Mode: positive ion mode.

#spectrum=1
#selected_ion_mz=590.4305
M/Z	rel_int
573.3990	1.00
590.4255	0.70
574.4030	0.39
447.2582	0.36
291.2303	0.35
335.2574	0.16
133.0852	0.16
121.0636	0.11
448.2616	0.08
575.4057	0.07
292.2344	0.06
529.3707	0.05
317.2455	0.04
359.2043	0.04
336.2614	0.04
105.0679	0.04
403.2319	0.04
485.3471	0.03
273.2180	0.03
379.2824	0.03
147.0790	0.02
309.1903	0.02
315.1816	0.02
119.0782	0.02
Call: Tentative composition C31H60NO9+. Confidence 0.57. RT = 1538 s.
Structure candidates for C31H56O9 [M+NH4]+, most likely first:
  CCCCCCCCCc1ccc(OCCOCCOCCOCCOCCOCCOCCOCCO)cc1, p=0.13
  CCCCCCC(C)(C)c1ccc(OCCOCCOCCOCCOCCOCCOCCOCCO)cc1, p=0.07
  something else, p=0.80
Peak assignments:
  m/z 121.0636 C8H9O+
  m/z 291.2303 C19H31O2+
  m/z 317.2455 C21H33O2+
  m/z 359.2043 C18H31O7+
  m/z 447.2582 C22H39O9+
  m/z 529.3707 C29H53O8+ (loss of C2H7NO)
  m/z 573.3990 C31H57O9+ (loss of NH3)
  m/z 590.4255 C31H60NO9+ (precursor)

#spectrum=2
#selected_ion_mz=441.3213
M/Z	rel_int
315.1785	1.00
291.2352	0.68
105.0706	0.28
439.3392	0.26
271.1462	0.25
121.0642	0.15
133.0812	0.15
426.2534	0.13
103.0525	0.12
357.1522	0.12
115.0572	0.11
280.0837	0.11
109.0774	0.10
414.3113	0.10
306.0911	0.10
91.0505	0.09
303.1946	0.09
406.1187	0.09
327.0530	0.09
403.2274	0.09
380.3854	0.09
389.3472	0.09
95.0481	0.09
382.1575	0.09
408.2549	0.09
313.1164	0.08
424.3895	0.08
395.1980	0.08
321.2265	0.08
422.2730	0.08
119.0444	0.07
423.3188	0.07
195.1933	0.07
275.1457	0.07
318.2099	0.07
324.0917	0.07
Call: Tentative composition C25H45O6+. Another ion of the same compound would help confirm this. RT = 1554 s

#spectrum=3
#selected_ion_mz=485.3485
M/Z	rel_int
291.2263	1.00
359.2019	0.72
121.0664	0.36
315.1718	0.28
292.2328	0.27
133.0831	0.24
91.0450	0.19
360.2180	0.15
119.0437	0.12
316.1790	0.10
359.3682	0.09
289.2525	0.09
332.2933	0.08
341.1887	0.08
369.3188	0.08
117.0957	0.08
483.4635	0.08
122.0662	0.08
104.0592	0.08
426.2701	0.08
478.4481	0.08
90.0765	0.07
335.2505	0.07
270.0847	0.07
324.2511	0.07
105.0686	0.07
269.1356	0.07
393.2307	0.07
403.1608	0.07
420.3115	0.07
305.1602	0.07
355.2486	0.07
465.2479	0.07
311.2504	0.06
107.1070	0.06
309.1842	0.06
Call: Tentative composition C27H49O7+. Another ion of the same compound would help confirm this. Much of the strong signal is not assigned to this ion. RT = 1553 s

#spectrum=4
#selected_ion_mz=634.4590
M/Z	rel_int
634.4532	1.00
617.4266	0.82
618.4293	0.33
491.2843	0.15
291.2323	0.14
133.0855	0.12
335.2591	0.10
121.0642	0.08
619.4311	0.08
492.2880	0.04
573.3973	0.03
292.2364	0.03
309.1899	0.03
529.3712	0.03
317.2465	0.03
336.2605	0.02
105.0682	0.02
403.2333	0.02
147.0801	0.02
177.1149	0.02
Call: [M+NH4]+ of C33H60O10; best candidate, uncertain: Nonoxynol-9, CCCCCCCCCc1ccc(OCCOCCOCCOCCOCCOCCOCCOCCOCCO)cc1. Confidence 0.53. RT = 1532 s.
Structure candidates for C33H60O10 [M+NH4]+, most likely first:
  Nonoxynol-9, CCCCCCCCCc1ccc(OCCOCCOCCOCCOCCOCCOCCOCCOCCO)cc1, p=0.53
  CCC(C)CCC(CC)c1ccc(OCCOCCOCCOCCOCCOCCOCCOCCOCCO)cc1, p=0.08
  CCC(C)CC(C)(CC)c1ccc(OCCOCCOCCOCCOCCOCCOCCOCCOCCO)cc1, p=0.07
  CCCCCCC(C)(C)c1ccc(OCCOCCOCCOCCOCCOCCOCCOCCOCCO)cc1, p=0.03
  something else, p=0.29
Peak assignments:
  m/z 121.0642 C8H9O+
  m/z 133.0855 C6H13O3+
  m/z 291.2323 C19H31O2+
  m/z 491.2843 C24H43O10+
  m/z 573.3973 C31H57O9+ (loss of C2H7NO)
  m/z 617.4266 C33H61O10+ (loss of NH3)
  m/z 634.4532 C33H64NO10+ (precursor)

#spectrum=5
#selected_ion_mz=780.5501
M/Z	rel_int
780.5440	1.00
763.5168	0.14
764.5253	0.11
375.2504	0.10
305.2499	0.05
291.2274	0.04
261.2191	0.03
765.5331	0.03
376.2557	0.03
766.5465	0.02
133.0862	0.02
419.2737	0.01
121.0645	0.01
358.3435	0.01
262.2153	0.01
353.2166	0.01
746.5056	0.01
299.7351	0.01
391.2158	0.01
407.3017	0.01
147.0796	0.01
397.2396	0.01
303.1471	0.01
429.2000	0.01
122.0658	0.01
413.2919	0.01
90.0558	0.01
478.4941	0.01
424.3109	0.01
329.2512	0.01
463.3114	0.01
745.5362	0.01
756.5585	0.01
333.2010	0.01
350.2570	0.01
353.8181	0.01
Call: Neutral losses: NH3 to 763.5168. By mass alone: 90.0558 C3H8NO2+. RT = 1565 s

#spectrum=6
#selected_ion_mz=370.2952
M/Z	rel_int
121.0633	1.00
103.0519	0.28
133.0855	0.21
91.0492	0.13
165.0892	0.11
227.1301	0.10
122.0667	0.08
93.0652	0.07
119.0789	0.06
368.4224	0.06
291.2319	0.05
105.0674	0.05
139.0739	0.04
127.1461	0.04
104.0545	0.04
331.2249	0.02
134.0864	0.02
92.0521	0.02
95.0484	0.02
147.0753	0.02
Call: C21H40NO4+; most likely C21H36O4 as [M+NH4]+. No structure assigned. Confidence 0.84. RT = 1563 s.
Structure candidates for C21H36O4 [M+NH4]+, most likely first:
  CCCCCCC(C)(C)c1ccc(OCCOCCOCCO)cc1, p=0.16
  something else, p=0.84
Peak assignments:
  m/z 121.0633 C8H9O+
  m/z 139.0739 C8H11O2+
  m/z 165.0892 C10H13O2+
  m/z 291.2319 C19H31O2+ (loss of C2H9NO2)

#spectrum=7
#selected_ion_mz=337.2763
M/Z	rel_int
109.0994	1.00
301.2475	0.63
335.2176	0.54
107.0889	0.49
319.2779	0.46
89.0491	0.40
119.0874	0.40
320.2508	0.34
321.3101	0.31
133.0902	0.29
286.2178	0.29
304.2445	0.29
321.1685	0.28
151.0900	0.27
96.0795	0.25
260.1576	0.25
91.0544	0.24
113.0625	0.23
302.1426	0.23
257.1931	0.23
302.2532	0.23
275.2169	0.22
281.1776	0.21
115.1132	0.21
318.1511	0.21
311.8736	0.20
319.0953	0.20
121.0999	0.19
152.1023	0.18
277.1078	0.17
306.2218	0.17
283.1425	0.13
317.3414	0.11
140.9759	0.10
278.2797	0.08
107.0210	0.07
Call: [M+H]+ of C21H36O3; best candidate, uncertain: Pregnanetriol, CC(O)C1(O)CCC2C3CCC4CC(O)CCC4(C)C3CCC21C. Much of the strong signal is not assigned to this ion. RT = 1536 s

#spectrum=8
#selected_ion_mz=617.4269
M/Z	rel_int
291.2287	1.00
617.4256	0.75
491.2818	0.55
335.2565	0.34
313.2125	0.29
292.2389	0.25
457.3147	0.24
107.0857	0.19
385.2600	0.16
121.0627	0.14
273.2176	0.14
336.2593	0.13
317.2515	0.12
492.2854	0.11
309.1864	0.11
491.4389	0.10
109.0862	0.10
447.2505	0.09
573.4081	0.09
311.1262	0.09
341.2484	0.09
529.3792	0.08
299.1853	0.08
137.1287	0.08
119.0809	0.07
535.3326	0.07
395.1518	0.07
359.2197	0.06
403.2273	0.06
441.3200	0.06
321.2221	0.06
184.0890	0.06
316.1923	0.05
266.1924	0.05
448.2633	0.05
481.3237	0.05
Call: [M+H]+ of C33H60O10; best candidate, uncertain: Nonoxynol-9, CCCCCCCCCc1ccc(OCCOCCOCCOCCOCCOCCOCCOCCOCCO)cc1. Confidence 0.57. RT = 1534 s.
Structure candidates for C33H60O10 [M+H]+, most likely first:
  Nonoxynol-9, CCCCCCCCCc1ccc(OCCOCCOCCOCCOCCOCCOCCOCCOCCO)cc1, p=0.57
  CCCCCCCCCc1ccccc1OCCOCCOCCOCCOCCOCCOCCOCCOCCO, p=0.05
  CCCCCCCCCc1ccc(C(O)COCCOCCOCCOCCOCCOCCOCCOCCO)cc1, p=0.04
  something else, p=0.34
Peak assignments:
  m/z 107.0857 C8H11+
  m/z 121.0627 C8H9O+
  m/z 273.2176 C19H29O+
  m/z 291.2287 C19H31O2+
  m/z 299.1853 C16H27O5+
  m/z 311.1262 C19H19O4+
  m/z 313.2125 C21H29O2+
  m/z 335.2565 C21H35O3+
  m/z 385.2600 C21H37O6+
  m/z 403.2273 C20H35O8+
  m/z 441.3200 C25H45O6+
  m/z 457.3147 C25H45O7+
  m/z 491.2818 C24H43O10+
  m/z 617.4256 C33H61O10+ (precursor)

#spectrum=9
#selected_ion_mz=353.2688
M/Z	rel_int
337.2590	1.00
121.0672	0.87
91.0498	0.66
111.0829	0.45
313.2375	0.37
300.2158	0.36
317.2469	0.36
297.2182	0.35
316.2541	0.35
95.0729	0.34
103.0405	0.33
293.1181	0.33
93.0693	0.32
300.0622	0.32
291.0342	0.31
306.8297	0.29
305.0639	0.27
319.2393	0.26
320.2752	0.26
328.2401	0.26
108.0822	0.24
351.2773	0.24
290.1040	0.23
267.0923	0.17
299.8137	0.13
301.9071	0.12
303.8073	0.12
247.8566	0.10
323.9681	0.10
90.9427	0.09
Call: Tentative composition C21H37O4+. Another ion of the same compound would help confirm this. Much of the strong signal is not assigned to this ion. RT = 1565 s

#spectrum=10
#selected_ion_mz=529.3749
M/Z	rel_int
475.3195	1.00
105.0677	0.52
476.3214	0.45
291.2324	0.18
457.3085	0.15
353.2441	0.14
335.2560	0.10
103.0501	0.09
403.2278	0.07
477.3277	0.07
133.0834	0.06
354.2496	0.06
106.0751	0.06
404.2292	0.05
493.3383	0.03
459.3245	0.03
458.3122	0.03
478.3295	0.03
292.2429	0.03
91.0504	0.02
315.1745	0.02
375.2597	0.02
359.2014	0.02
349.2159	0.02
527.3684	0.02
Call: Tentative composition C29H53O8+. Another ion of the same compound would help confirm this. Confidence 0.73. RT = 1545 s.
Peak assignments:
  m/z 105.0677 C8H9+
  m/z 291.2324 C19H31O2+
  m/z 335.2560 C21H35O3+
  m/z 403.2278 C20H35O8+
  m/z 457.3085 C25H45O7+ (loss of C4H8O)
  m/z 475.3195 C25H47O8+ (loss of C4H6)

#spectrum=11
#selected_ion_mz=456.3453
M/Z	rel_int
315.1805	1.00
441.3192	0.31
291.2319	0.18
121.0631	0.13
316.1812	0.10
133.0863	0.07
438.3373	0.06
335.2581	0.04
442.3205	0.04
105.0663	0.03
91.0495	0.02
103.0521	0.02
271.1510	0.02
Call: Ranked ion formulas (unconfirmed): C24H46N3O5+ (86% of fragment height). RT = 1572 s

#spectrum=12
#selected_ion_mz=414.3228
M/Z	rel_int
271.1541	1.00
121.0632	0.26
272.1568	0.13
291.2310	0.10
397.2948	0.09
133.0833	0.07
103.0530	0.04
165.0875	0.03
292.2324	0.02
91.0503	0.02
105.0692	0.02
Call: Tentatively CCCCCCC(C)(C)c1ccc(OCCOCCOCCOCCO)cc1 or a related isomer (C23H40O5, [M+NH4]+). Confidence 0.51. RT = 1559 s.
Structure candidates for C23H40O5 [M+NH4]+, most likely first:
  CCCCCCC(C)(C)c1ccc(OCCOCCOCCOCCO)cc1, p=0.41
  something else, p=0.59
Peak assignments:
  m/z 103.0530 C8H7+
  m/z 121.0632 C8H9O+
  m/z 271.1541 C14H23O5+
  m/z 397.2948 C23H41O5+ (loss of NH3)

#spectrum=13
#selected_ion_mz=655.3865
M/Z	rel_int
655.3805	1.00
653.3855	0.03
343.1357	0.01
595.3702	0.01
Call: Tentative composition C33H60KO10+. Another ion of the same compound would help confirm this. RT = 1534 s

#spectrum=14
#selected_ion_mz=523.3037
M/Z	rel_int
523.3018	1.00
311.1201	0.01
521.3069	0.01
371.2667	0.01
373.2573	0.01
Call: Tentative composition C27H48KO7+. Another ion of the same compound would help confirm this. RT = 1555 s

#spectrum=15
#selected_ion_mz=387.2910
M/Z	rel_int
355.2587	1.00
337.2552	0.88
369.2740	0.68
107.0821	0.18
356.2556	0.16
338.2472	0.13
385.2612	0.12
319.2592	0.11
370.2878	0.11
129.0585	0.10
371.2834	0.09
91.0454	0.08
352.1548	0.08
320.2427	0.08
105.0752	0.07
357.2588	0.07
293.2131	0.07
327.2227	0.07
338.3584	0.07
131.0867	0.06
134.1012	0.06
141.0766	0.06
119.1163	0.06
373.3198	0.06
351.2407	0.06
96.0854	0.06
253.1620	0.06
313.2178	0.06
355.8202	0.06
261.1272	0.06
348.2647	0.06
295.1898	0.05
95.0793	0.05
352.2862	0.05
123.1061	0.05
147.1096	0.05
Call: C25H39O3+; most likely C25H38O3 as [M+H]+. No structure assigned. Confidence 0.79. RT = 1543 s.
Peak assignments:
  m/z 131.0867 C10H11+
  m/z 313.2178 C21H29O2+ (loss of C4H10O)
  m/z 319.2592 C21H35O2+ (loss of C4H4O)
  m/z 355.2587 C24H35O2+ (loss of CH4O)
  m/z 369.2740 C25H37O2+ (loss of H2O)

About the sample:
Organism or sample type: Streptomyces
Mass spectrometer: micrOTOF-Q II
Preparation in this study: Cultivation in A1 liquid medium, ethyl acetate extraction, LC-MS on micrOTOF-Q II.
Sample metadata: method: micrOTOF-Q II; medium: A1 liquid medium; material: bacterial culture extract; extract: ethyl acetate; strain: BRB-033
Study: Marine Bacteria from Sao / Brazil
Keywords: Marine, Bacteria
Repository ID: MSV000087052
